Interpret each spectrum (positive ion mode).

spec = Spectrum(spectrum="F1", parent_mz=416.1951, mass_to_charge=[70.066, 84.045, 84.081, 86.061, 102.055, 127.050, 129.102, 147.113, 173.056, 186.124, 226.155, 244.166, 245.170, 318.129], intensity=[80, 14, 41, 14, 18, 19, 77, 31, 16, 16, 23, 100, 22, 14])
By mass alone: 173.056 C6H9N2O4+, 147.113 C6H15N2O2+, 129.102 C6H13N2O+, 127.050 C5H7N2O2+, 102.055 C4H8NO2+, 86.061 C4H8NO+, 84.081 C5H10N+, 84.045 C4H6NO+, 70.066 C4H8N+. The spectrum may be mixed. It comes off at 606 s. Collision energy 35.

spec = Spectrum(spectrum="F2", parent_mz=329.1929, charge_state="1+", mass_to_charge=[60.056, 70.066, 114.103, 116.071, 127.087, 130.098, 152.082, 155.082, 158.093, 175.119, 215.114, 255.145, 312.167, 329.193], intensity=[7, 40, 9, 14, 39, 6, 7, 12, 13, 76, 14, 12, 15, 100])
[M+H]+ of C13H24N6O4; probably H-Gly-Pro-Arg-OH, NCC(=O)N1CCCC1C(=O)NC(CCCN=C(N)N)C(=O)O or a near isomer. Class: Polypeptides. It comes off at 607 s. Collision energy 35.
Candidates for C13H24N6O4 [M+H]+, with the chance of each: H-Gly-Pro-Arg-OH, NCC(=O)N1CCCC1C(=O)NC(CCCN=C(N)N)C(=O)O: 0.74; none of these: 0.26
Fragment ions: m/z 329.193 precursor; m/z 312.167 C13H22N5O4+; m/z 255.145 C11H19N4O3+; m/z 215.114 C8H15N4O3+; m/z 175.119 C6H15N4O2+; m/z 158.093 C6H12N3O2+; m/z 155.082 C7H11N2O2+; m/z 152.082 C7H10N3O+; m/z 130.098 C5H12N3O+; m/z 127.087 C6H11N2O+; m/z 116.071 C5H10NO2+; m/z 114.103 C5H12N3+; m/z 70.066 C4H8N+

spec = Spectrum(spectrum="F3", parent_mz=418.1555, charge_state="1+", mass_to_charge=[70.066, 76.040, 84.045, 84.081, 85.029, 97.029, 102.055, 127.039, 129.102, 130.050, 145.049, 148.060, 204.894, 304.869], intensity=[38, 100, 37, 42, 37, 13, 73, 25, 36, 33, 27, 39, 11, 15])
Ion formula probably C14H28NO13+. It comes off at 604 s. Collision energy 35.
Fragment ions: m/z 145.049 C6H9O4+; m/z 127.039 C6H7O3+; m/z 97.029 C5H5O2+; m/z 85.029 C4H5O2+

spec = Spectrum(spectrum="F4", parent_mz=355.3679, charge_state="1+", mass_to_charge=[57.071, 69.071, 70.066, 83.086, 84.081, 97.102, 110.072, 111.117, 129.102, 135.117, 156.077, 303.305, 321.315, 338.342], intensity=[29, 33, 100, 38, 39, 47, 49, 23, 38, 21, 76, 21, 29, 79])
Tentatively the lipid FA 22:1 amide (C22H43NO, [M+NH4]+). A better scan would help confirm this. It comes off at 605 s. Collision energy 35.
Fragment ions: m/z 338.342 C22H44NO+; m/z 135.117 C10H15+; m/z 129.102 C6H13N2O+; m/z 111.117 C8H15+; m/z 97.102 C7H13+; m/z 84.081 C5H10N+; m/z 83.086 C6H11+; m/z 70.066 C4H8N+; m/z 69.071 C5H9+; m/z 57.071 C4H9+

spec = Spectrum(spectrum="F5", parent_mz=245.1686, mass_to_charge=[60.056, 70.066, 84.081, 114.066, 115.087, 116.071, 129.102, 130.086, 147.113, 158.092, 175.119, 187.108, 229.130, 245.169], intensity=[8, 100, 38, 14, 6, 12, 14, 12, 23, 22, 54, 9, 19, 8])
Ion C11H22N3O3+, likely [M+H]+ of C11H21N3O3; structure open. What was isolated is the M+1 isotope of that ion. The spectrum may be mixed. It comes off at 605 s. Collision energy 35.

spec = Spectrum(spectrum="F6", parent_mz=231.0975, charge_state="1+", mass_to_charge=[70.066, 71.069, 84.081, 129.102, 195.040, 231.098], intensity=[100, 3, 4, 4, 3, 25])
Tentatively H-Pro-Asp-OH, O=C(O)CC(NC(=O)C1CCCN1)C(=O)O or a related isomer (C9H14N2O5, [M+H]+). It comes off at 608 s. Collision energy 35.
Candidates for C9H14N2O5 [M+H]+, with the chance of each: H-Pro-Asp-OH, O=C(O)CC(NC(=O)C1CCCN1)C(=O)O: 0.65; none of these: 0.35
Fragment ions: m/z 231.098 precursor; m/z 70.066 C4H8N+

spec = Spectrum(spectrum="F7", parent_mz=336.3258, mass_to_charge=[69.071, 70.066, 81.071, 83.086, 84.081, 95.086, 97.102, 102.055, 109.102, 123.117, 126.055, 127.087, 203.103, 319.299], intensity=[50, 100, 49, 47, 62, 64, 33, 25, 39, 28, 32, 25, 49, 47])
Ion formula probably C22H42NO+. It comes off at 606 s. Collision energy 35.
Fragment ions: m/z 123.117 C9H15+; m/z 109.102 C8H13+; m/z 97.102 C7H13+; m/z 95.086 C7H11+; m/z 84.081 C5H10N+; m/z 83.086 C6H11+; m/z 81.071 C6H9+; m/z 70.066 C4H8N+; m/z 69.071 C5H9+

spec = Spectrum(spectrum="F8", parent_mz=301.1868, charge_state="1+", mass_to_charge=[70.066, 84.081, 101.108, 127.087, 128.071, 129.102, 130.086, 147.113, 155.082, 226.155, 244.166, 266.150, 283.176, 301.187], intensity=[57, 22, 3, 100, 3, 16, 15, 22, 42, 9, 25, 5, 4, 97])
Tentatively glycylprolyllysine, NCCCCC(NC(=O)C1CCCN1C(=O)CN)C(=O)O or a related isomer (C13H24N4O4, [M+H]+). It comes off at 602 s. Collision energy 35.
Candidates for C13H24N4O4 [M+H]+, with the chance of each: glycylprolyllysine, NCCCCC(NC(=O)C1CCCN1C(=O)CN)C(=O)O: 0.54; none of these: 0.46
Fragment ions: m/z 301.187 precursor; m/z 266.150 C13H20N3O3+; m/z 244.166 C11H22N3O3+; m/z 226.155 C11H20N3O2+; m/z 155.082 C7H11N2O2+; m/z 147.113 C6H15N2O2+; m/z 130.086 C6H12NO2+; m/z 129.102 C6H13N2O+; m/z 127.087 C6H11N2O+; m/z 84.081 C5H10N+; m/z 70.066 C4H8N+

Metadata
Organism or sample type: Bacteroides thetaiotaomicron
MS platform: Thermo Q-Exactive HF
Run details: time: 24 h; treatment: 13C-labelled inulin tracer; method: HILIC-HRMS; material: microbial cells; strain: ATCC 29148; sample source: Bacteroides thetaiotaomicron cells
Title: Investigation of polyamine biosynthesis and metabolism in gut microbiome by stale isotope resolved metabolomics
